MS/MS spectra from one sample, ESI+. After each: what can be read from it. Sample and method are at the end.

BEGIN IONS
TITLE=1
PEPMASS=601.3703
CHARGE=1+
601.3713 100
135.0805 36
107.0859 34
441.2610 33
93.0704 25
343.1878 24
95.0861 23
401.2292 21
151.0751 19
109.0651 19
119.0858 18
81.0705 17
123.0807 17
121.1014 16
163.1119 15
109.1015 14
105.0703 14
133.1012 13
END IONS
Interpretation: Small ions: 163.1119 C11H15O+, 135.0805 C9H11O+, 133.1012 C10H13+, 123.0807 C8H11O+, 121.1014 C9H13+, 119.0858 C9H11+, 109.1015 C8H13+, 109.0651 C7H9O+, 107.0859 C8H11+, 105.0703 C8H9+, 95.0861 C7H11+, 93.0704 C7H9+, 81.0705 C6H9+. Candidate ion formulas, none certain: C30H53N2O10+ 0.14. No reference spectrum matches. Retention 12.0 min.

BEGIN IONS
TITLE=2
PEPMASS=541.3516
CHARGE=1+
121.0650 100 C8H9O+
93.0704 68 C7H9+
83.0498 68 C5H7O+
107.0859 52 C8H11+
95.0861 41 C7H11+
119.0858 37 C9H11+
109.0651 36 C7H9O+
133.1013 35 C10H13+
145.1014 29 C11H13+
109.1016 28 C8H13+
105.0703 28 C8H9+
95.0497 28 C6H7O+
163.1118 27 C11H15O+
121.1014 27 C9H13+
81.0705 27 C6H9+
111.0809 26 C7H11O+
91.0548 26 C7H7+
123.0807 23 C8H11O+
END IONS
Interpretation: Ion C33H49O6+, likely [M+H]+ of C33H48O6; structure open. (p = 0.73). Retention 13.1 min.
Chance of each structure for C33H48O6 [M+H]+: Leptomycin, CCC(C=CC1OC(=O)C=CC1C)=CC(C)CC=CC(C)=CC(C)C(=O)C(C)C(O)C(C)CC(C)=CC(=O)O, p=0.19 | none of these, p=0.81

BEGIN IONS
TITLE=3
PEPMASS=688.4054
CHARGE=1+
110.0968 100 C7H12N+
107.0860 99 C8H11+
135.0805 73 C9H11O+
70.0295 63 C3H4NO+
93.0704 55 C7H9+
95.0861 48 C7H11+
119.0856 47 C9H11+
109.0652 45 C7H9O+
121.1013 34 C9H13+
105.0702 34 C8H9+
123.0805 34 C8H11O+
81.0705 32 C6H9+
109.1013 31 C8H13+
133.1010 31 C10H13+
121.0648 28 C8H9O+
159.1170 27 C12H15+
83.0497 26 C5H7O+
111.0807 24 C7H11O+
END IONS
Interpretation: Ion formula probably C38H58NO10+. (p = 0.58). Retention 12.2 min.

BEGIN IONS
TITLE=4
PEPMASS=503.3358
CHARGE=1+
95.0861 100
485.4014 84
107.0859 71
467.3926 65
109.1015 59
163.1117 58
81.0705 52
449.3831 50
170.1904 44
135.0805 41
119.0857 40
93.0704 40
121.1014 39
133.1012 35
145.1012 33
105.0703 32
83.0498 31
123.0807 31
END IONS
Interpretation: Small ions: 170.1904 C11H24N+, 163.1117 C11H15O+, 145.1012 C11H13+, 135.0805 C9H11O+, 133.1012 C10H13+, 123.0807 C8H11O+, 121.1014 C9H13+, 119.0857 C9H11+, 109.1015 C8H13+, 107.0859 C8H11+, 105.0703 C8H9+, 95.0861 C7H11+, 93.0704 C7H9+, 83.0498 C5H7O+, 81.0705 C6H9+. No confident formula. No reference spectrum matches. Retention 10.5 min.

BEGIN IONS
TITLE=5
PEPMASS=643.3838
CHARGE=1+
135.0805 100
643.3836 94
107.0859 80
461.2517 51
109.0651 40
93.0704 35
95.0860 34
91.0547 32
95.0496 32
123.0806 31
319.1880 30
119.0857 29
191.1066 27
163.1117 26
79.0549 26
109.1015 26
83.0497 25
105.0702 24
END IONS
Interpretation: Small ions: 163.1117 C11H15O+, 135.0805 C9H11O+, 123.0806 C8H11O+, 119.0857 C9H11+, 109.1015 C8H13+, 109.0651 C7H9O+, 107.0859 C8H11+, 105.0702 C8H9+, 95.0860 C7H11+, 95.0496 C6H7O+, 93.0704 C7H9+, 91.0547 C7H7+, 83.0497 C5H7O+, 79.0549 C6H7+. Often a marker: 91.0547 (benzyl or tropylium); isomers are possible. No confident formula. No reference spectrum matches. Retention 10.8 min.

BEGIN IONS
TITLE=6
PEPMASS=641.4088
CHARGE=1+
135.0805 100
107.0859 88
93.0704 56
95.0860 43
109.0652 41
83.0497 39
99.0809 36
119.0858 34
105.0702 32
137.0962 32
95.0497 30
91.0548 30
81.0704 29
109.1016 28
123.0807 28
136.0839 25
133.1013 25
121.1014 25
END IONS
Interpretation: Small ions: 137.0962 C9H13O+, 135.0805 C9H11O+, 133.1013 C10H13+, 123.0807 C8H11O+, 121.1014 C9H13+, 119.0858 C9H11+, 109.1016 C8H13+, 109.0652 C7H9O+, 107.0859 C8H11+, 105.0702 C8H9+, 99.0809 C6H11O+, 95.0860 C7H11+, 95.0497 C6H7O+, 93.0704 C7H9+, 91.0548 C7H7+, 83.0497 C5H7O+, 81.0704 C6H9+. Often a marker: 91.0548 (benzyl or tropylium); isomers are possible. Candidate ion formulas, none certain: C31H61O13+ 0.24. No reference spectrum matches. Retention 11.3 min.

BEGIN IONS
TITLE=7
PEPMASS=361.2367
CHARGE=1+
133.1013 100 C10H13+
119.0858 78 C9H11+
134.1046 78
123.0806 78 C8H11O+
99.0809 63 C6H11O+
161.0961 62 C11H13O+
107.0859 62 C8H11+
218.1171 61
162.0996 60
105.0703 48 C8H9+
120.0890 47
199.1327 47 C11H19O3+
124.0839 42
93.0704 40 C7H9+
200.1361 39
190.1312 39
95.0860 38 C7H11+
81.0705 37 C6H9+
END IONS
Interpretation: Ion formula probably C22H33O4+. (p = 0.82). Retention 11.2 min.

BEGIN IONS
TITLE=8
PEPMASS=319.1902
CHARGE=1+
234.0042 100
95.0860 65 C7H11+
107.0859 41 C8H11+
123.0807 38 C8H11O+
217.0431 36
93.0703 36 C7H9+
119.0857 30 C9H11+
133.1013 30 C10H13+
81.0705 29 C6H9+
151.1118 29 C10H15O+
105.0703 29 C8H9+
109.0652 29 C7H9O+
109.1016 28 C8H13+
121.1015 26 C9H13+
95.0497 26 C6H7O+
275.0306 22
145.1012 21 C11H13+
125.0962 19 C8H13O+
END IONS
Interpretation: Ion C19H27O4+, likely [M+H]+ of C19H26O4; structure open. (p = 0.79). Retention 12.3 min.

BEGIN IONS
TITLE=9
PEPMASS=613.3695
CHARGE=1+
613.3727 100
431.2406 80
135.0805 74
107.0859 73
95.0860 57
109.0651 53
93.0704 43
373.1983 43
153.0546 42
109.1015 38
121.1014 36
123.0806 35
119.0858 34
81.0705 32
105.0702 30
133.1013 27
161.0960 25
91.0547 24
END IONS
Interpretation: Candidate ion formulas, none certain: C31H53N2O10+ 0.51. Assuming C31H53N2O10+: main product ions: 431.2406 C20H35N2O8+, 373.1983 C17H29N2O7+, 161.0960 C11H13O+, 153.0546 C8H9O3+, 135.0805 C9H11O+, 133.1013 C10H13+, 123.0806 C8H11O+, 121.1014 C9H13+, 119.0858 C9H11+, 109.1015 C8H13+, 109.0651 C7H9O+, 107.0859 C8H11+, 105.0702 C8H9+, 95.0860 C7H11+, 93.0704 C7H9+, 91.0547 C7H7+, 81.0705 C6H9+. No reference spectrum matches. Retention 11.6 min.

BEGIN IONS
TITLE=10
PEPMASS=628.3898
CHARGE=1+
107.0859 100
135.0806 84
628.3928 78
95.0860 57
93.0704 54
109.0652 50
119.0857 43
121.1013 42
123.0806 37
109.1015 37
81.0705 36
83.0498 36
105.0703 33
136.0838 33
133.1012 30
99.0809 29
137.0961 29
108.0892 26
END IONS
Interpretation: Small ions: 137.0961 C9H13O+, 135.0806 C9H11O+, 133.1012 C10H13+, 123.0806 C8H11O+, 121.1013 C9H13+, 119.0857 C9H11+, 109.1015 C8H13+, 109.0652 C7H9O+, 107.0859 C8H11+, 105.0703 C8H9+, 99.0809 C6H11O+, 95.0860 C7H11+, 93.0704 C7H9+, 83.0498 C5H7O+. Candidate ion formulas, none certain: C29H58NO13+ 0.48. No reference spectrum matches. Retention 12.4 min.

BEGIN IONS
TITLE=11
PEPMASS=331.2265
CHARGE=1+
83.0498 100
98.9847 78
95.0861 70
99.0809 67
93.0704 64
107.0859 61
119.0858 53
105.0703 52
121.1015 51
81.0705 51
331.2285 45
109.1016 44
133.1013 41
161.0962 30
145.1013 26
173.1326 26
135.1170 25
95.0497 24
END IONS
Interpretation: Small ions: 173.1326 C13H17+, 145.1013 C11H13+, 135.1170 C10H15+, 133.1013 C10H13+, 121.1015 C9H13+, 119.0858 C9H11+, 109.1016 C8H13+, 107.0859 C8H11+, 105.0703 C8H9+, 99.0809 C6H11O+, 95.0861 C7H11+, 95.0497 C6H7O+, 93.0704 C7H9+, 83.0498 C5H7O+, 81.0705 C6H9+. No confident formula. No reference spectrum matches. Retention 11.0 min.

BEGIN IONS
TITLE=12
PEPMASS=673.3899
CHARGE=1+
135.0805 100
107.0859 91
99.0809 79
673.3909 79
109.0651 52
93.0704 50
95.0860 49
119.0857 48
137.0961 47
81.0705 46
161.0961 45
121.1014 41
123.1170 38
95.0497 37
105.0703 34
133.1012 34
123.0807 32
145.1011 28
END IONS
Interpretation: Small ions: 161.0961 C11H13O+, 145.1011 C11H13+, 137.0961 C9H13O+, 135.0805 C9H11O+, 133.1012 C10H13+, 123.1170 C9H15+, 123.0807 C8H11O+, 121.1014 C9H13+, 119.0857 C9H11+, 109.0651 C7H9O+, 107.0859 C8H11+, 105.0703 C8H9+, 99.0809 C6H11O+, 95.0860 C7H11+, 95.0497 C6H7O+, 93.0704 C7H9+, 81.0705 C6H9+. Candidate ion formulas, none certain: C45H53O5+ 0.14; C33H57N2O12+ 0.13. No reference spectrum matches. Retention 11.5 min.

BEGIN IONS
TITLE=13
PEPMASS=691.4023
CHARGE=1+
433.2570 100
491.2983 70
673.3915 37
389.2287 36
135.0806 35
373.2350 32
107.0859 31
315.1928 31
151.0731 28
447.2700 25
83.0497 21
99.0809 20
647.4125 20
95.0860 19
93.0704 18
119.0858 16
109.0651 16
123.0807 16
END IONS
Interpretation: Mass differences fit H2O to 673.3915, CO2 to 647.4125. Small ions: 135.0806 C9H11O+, 123.0807 C8H11O+, 119.0858 C9H11+, 109.0651 C7H9O+, 107.0859 C8H11+, 99.0809 C6H11O+, 95.0860 C7H11+, 93.0704 C7H9+, 83.0497 C5H7O+. No confident formula. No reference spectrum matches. Retention 11.7 min.

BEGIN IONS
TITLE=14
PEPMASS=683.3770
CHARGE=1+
501.2459 100 C26H38NaO8+
683.3764 33 C37H56NaO10+ precursor
415.2092 12 C22H32NaO6+
473.2510 9 C25H38NaO7+
371.2195 5 C21H32NaO4+
135.0804 4
107.0859 3
126.0551 2
613.3325 2
457.2574 2
429.2632 2
93.0704 2
204.0871 2
387.2141 2
95.0860 1
119.0859 1
105.0703 1
109.0654 1
END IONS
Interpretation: Ion formula probably C37H56NaO10+. (p = 0.63). Retention 11.5 min.

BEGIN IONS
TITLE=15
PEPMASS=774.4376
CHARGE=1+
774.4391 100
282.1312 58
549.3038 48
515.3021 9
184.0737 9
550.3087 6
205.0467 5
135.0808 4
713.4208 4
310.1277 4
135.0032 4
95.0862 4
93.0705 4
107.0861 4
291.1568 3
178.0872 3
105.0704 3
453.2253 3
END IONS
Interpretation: Small ions: 135.0808 C9H11O+, 107.0861 C8H11+, 105.0704 C8H9+, 95.0862 C7H11+, 93.0705 C7H9+. No confident formula. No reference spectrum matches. Retention 11.6 min.

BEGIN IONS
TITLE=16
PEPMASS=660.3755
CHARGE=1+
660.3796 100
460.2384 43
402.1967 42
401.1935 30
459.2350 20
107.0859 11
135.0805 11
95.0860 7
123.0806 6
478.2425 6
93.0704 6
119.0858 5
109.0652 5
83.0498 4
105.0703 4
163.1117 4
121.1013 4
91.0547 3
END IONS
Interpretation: Small ions: 163.1117 C11H15O+, 135.0805 C9H11O+, 123.0806 C8H11O+, 121.1013 C9H13+, 119.0858 C9H11+, 109.0652 C7H9O+, 107.0859 C8H11+, 105.0703 C8H9+, 95.0860 C7H11+, 93.0704 C7H9+, 91.0547 C7H7+. No confident formula. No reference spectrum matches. Retention 10.7 min.

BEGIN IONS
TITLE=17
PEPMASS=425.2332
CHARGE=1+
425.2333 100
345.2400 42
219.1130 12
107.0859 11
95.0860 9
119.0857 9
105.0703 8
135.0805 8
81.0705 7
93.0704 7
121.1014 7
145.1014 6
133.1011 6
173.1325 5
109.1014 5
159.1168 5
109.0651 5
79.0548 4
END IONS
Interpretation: Small ions: 173.1325 C13H17+, 159.1168 C12H15+, 145.1014 C11H13+, 135.0805 C9H11O+, 133.1011 C10H13+, 121.1014 C9H13+, 119.0857 C9H11+, 109.1014 C8H13+, 109.0651 C7H9O+, 107.0859 C8H11+, 105.0703 C8H9+, 95.0860 C7H11+, 93.0704 C7H9+, 81.0705 C6H9+, 79.0548 C6H7+. No confident formula. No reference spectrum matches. Retention 10.5 min.

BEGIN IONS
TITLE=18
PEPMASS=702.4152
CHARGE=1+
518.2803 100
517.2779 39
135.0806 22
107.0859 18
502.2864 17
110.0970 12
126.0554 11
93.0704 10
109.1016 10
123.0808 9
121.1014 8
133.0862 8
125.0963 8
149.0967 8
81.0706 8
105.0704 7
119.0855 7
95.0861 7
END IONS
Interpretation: Candidate ion formulas, none certain: C30H66NNaO13P+ 0.78. Assuming C30H66NNaO13P+: assigned ions: 517.2779 C22H46O11P+, 149.0967 C10H13O+, 135.0806 C9H11O+, 133.0862 C6H13O3+, 126.0554 C6H8NO2+, 125.0963 C8H13O+, 123.0808 C8H11O+, 121.1014 C9H13+, 119.0855 C9H11+, 110.0970 C7H12N+, 109.1016 C8H13+, 107.0859 C8H11+, 105.0704 C8H9+, 95.0861 C7H11+, 93.0704 C7H9+, 81.0706 C6H9+. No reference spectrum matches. Retention 13.1 min.

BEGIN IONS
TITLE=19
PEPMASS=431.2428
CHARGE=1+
95.0860 100 C7H11+
123.0807 95 C8H11O+
107.0859 91 C8H11+
93.0704 77 C7H9+
81.0705 68 C6H9+
119.0857 66 C9H11+
109.0652 65 C7H9O+
161.0960 57 C11H13O+
105.0703 56 C8H9+
133.1013 53 C10H13+
95.0496 53 C6H7O+
121.0651 52 C8H9O+
124.0840 43
162.0997 41
151.0755 40 C9H11O2+
91.0548 39 C7H7+
108.0892 38
121.1014 38 C9H13+
END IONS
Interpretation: Ion C25H35O6+, likely [M+H]+ of C25H34O6; structure open. (p = 0.79). Retention 12.0 min.

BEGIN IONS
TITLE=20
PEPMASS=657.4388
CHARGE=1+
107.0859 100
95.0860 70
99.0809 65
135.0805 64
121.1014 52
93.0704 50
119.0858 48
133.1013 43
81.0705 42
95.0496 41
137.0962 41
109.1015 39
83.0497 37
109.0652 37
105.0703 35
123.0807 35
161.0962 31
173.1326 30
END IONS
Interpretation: Small ions: 173.1326 C13H17+, 137.0962 C9H13O+, 135.0805 C9H11O+, 133.1013 C10H13+, 123.0807 C8H11O+, 121.1014 C9H13+, 119.0858 C9H11+, 109.1015 C8H13+, 109.0652 C7H9O+, 107.0859 C8H11+, 105.0703 C8H9+, 99.0809 C6H11O+, 95.0860 C7H11+, 95.0496 C6H7O+, 93.0704 C7H9+, 83.0497 C5H7O+, 81.0705 C6H9+. Candidate ion formulas, none certain: C38H62N2O5P+ 0.08. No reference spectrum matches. Retention 12.8 min.

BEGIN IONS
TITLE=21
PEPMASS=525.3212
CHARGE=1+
107.0859 100 C8H11+
95.0496 79 C6H7O+
95.0860 68 C7H11+
93.0704 58 C7H9+
135.0806 58 C9H11O+
109.0651 56 C7H9O+
83.0497 53 C5H7O+
119.0858 49 C9H11+
133.1013 45 C10H13+
105.0703 43 C8H9+
123.0807 43 C8H11O+
161.0961 37 C11H13O+
91.0547 37 C7H7+
81.0705 36 C6H9+
145.1012 35 C11H13+
121.1014 32 C9H13+
121.0651 32 C8H9O+
109.1015 31 C8H13+
END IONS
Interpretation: Ion formula probably C32H45O6+. (p = 0.61). Retention 10.9 min.

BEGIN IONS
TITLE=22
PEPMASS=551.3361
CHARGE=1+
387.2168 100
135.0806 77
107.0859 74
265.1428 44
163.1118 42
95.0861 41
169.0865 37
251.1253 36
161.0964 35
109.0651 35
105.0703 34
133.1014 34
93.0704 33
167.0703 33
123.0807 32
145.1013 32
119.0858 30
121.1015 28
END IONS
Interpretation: Small ions: 169.0865 C9H13O3+, 163.1118 C11H15O+, 145.1013 C11H13+, 135.0806 C9H11O+, 133.1014 C10H13+, 123.0807 C8H11O+, 121.1015 C9H13+, 119.0858 C9H11+, 109.0651 C7H9O+, 107.0859 C8H11+, 105.0703 C8H9+, 95.0861 C7H11+, 93.0704 C7H9+. No confident formula. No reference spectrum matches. Retention 10.8 min.

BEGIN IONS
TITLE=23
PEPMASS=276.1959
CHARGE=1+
121.0287 100 C7H5O2+
276.1954 61 C17H26NO2+ precursor
156.1747 47 C10H22N+
191.1067 44 C12H15O2+ (C5H11N lost)
163.1118 38 C11H15O+
119.0858 28 C9H11+
145.1012 24 C11H13+
107.0860 18 C8H11+
93.0704 15 C7H9+
117.0702 14 C9H9+
121.1014 14 C9H13+
231.0998 12
108.0892 11
81.0705 10 C6H9+
83.0861 10 C6H11+
95.0861 10 C7H11+
150.1359 10
91.0547 9 C7H7+
END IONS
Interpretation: Ion C17H26NO2+, likely [M+H]+ of C17H25NO2; structure open. (p = 0.79). Retention 11.2 min.

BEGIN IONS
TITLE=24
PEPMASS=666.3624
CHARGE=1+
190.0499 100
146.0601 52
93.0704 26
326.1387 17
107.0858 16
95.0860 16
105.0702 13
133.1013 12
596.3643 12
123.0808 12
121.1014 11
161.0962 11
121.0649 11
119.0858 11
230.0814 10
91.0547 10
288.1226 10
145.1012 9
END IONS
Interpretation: Small ions: 145.1012 C11H13+, 133.1013 C10H13+, 123.0808 C8H11O+, 121.1014 C9H13+, 121.0649 C8H9O+, 119.0858 C9H11+, 107.0858 C8H11+, 105.0702 C8H9+, 95.0860 C7H11+, 93.0704 C7H9+, 91.0547 C7H7+. Candidate ion formulas, none certain: C31H57NO12P+ 0.15. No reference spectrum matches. Retention 12.9 min.

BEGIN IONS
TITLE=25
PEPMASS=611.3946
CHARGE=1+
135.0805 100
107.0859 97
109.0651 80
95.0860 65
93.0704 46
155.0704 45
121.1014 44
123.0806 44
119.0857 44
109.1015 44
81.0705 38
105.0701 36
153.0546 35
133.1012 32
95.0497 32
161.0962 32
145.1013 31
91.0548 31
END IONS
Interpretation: Small ions: 155.0704 C8H11O3+, 153.0546 C8H9O3+, 145.1013 C11H13+, 135.0805 C9H11O+, 133.1012 C10H13+, 123.0806 C8H11O+, 121.1014 C9H13+, 119.0857 C9H11+, 109.1015 C8H13+, 109.0651 C7H9O+, 107.0859 C8H11+, 105.0701 C8H9+, 95.0860 C7H11+, 95.0497 C6H7O+, 93.0704 C7H9+, 91.0548 C7H7+, 81.0705 C6H9+. Often a marker: 91.0548 (benzyl or tropylium); isomers are possible. No confident formula. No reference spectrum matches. Retention 11.7 min.

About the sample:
Organism: Streptomyces scabies
Instrument: Q Exactive
This injection: extract: methanol; medium: YMS; genotype: knockout
Project: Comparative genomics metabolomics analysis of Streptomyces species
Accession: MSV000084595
